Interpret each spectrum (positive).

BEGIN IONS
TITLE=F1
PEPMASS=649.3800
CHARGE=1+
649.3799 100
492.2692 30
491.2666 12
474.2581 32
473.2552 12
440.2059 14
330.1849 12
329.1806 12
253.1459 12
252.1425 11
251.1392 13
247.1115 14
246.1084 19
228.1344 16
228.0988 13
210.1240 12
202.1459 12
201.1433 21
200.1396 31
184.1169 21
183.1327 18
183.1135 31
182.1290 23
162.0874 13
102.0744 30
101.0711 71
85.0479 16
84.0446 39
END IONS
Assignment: Fragments with one fitting formula: 101.0711 C4H9N2O+, 84.0446 C4H6NO+. Possible markers: 84.0446 (glutamate or glutamine fragment). It comes off at 2.7 min.

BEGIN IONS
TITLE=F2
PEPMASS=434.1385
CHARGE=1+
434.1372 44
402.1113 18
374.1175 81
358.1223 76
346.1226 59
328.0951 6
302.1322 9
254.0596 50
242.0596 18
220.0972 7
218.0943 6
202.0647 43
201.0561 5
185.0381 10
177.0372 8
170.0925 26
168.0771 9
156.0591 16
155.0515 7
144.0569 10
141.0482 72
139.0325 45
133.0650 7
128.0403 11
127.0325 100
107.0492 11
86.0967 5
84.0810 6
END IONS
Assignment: Ranked ion formulas (unconfirmed): C20H24N3O6S+ 0.85. Top candidate: [M+H]+ of C20H23N3O6S. Under C20H24N3O6S+: main product ions: 402.1113 C19H20N3O5S+, 374.1175 C18H20N3O4S+, 358.1223 C18H20N3O3S+, 346.1226 C17H20N3O3S+, 302.1322 C16H20N3OS+, 220.0972 C12H14NO3+, 177.0372 C10H9OS+, 170.0925 C7H12N3O2+, 168.0771 C7H10N3O2+, 156.0591 C6H10N3S+, 141.0482 C6H9N2S+, 139.0325 C6H7N2S+, 133.0650 C9H9O+, 127.0325 C5H7N2S+, 107.0492 C7H7O+, 86.0967 C5H12N+, 84.0810 C5H10N+. Neutral losses: C2H4O2 to 374.1175. It comes off at 2.7 min.

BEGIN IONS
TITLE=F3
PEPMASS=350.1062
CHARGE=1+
305.1494 5
244.0644 5
138.0222 77
130.0775 2
120.9956 10
120.0116 5
107.0493 100 C7H7O+
88.0395 2
86.0966 2
84.0810 3
END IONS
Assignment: Best ion formula, uncertain: C11H21NNaO10+. Another ion of the same compound would help confirm this. Estimated probability 0.54. It comes off at 2.7 min.

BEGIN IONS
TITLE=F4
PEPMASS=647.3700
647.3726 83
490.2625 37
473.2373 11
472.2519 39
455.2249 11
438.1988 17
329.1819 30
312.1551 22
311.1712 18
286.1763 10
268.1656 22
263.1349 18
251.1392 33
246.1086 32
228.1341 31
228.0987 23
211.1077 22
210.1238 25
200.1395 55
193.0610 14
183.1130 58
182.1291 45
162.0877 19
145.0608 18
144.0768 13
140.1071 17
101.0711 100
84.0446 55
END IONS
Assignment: Fragments with one fitting formula: 145.0608 C5H9N2O3+, 144.0768 C5H10N3O2+, 140.1071 C8H14NO+, 101.0711 C4H9N2O+, 84.0446 C4H6NO+. Possible markers: 84.0446 (glutamate or glutamine fragment). It comes off at 2.7 min.

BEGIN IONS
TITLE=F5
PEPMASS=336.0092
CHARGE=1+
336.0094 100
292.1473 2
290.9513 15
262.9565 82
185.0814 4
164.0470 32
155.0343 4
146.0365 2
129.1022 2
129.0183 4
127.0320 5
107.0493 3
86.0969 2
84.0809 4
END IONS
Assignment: Ranked ion formulas (unconfirmed): C8H12NNaO10P+ 0.48. Neutral losses: C2H7N to 290.9513. It comes off at 2.7 min.

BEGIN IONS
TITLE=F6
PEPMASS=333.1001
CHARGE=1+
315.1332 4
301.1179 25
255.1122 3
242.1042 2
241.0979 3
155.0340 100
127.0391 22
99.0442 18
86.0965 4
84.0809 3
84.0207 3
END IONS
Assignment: Ranked ion formulas (unconfirmed): C16H18N2O4P+ 0.61; C17H18ClN2O3+ 0.13. Top candidate: [M+H]+ of C16H17N2O4P. Fragments with one fitting formula: 155.0340 C7H7O4+, 127.0391 C6H7O3+, 99.0442 C5H7O2+. It comes off at 2.7 min.

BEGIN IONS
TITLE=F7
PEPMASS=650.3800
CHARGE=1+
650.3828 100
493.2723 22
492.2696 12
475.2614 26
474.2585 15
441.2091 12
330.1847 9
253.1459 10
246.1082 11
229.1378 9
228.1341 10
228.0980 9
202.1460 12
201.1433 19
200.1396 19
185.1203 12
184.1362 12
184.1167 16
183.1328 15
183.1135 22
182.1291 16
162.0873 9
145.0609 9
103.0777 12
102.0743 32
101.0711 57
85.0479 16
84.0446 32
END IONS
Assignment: Fragments with one fitting formula: 145.0609 C5H9N2O3+, 101.0711 C4H9N2O+, 84.0446 C4H6NO+. Possible markers: 84.0446 (glutamate or glutamine fragment). It comes off at 2.8 min.

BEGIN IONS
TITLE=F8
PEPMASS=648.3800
648.3760 100 C33H54N5O6S+ (precursor)
491.2657 35
473.2556 30 C22H39N3O6S+•
439.2024 16 C20H31N4O5S+
330.1853 15
329.1813 18
313.1591 13
252.1426 14 C14H22NOS+
251.1393 14 C13H19N2O3+
246.1079 19
229.1374 11
228.1343 24 C10H18N3O3+
228.0984 17 C9H14N3O4+
211.1086 13 C10H15N2O3+
210.1241 12 C10H16N3O2+
201.1433 16
200.1395 38 C9H18N3O2+
184.1164 16
183.1328 12
183.1135 37 C9H15N2O2+
182.1292 30 C9H16N3O+
162.0873 14 C5H12N3O3+
145.0611 16 C5H9N2O3+
140.1071 14 C8H14NO+
102.0744 23
101.0710 81 C4H9N2O+
85.0481 11
84.0445 43 C4H6NO+
END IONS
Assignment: Best ion formula, uncertain: C33H54N5O6S+. Estimated probability 0.56. It comes off at 2.8 min.

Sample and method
Source given for the study: environmental samples
Instrument: Q Exactive
Study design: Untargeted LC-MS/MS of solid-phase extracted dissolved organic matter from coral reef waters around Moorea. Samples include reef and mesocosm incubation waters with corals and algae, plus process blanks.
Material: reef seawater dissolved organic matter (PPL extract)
Extract: solid-phase extraction (PPL)
Setting: coral reef, Moorea
Study: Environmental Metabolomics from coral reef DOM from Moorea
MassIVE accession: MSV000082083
